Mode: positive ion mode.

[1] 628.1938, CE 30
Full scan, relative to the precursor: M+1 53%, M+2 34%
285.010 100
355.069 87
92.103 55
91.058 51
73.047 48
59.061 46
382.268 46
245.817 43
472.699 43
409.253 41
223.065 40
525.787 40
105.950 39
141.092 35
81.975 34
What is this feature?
Likely siloxane background ion. This scan alone may not settle the call. Retention time: 141 s.

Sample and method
Source: Homo sapiens
Mass spectrometer: Thermo Q Exactive Orbitrap
Method: lipidomics, positive mode
Extract: MeOH:MeCN:H2O (5:3:2)
Material: cultured CD34+-derived reticulocytes
Study: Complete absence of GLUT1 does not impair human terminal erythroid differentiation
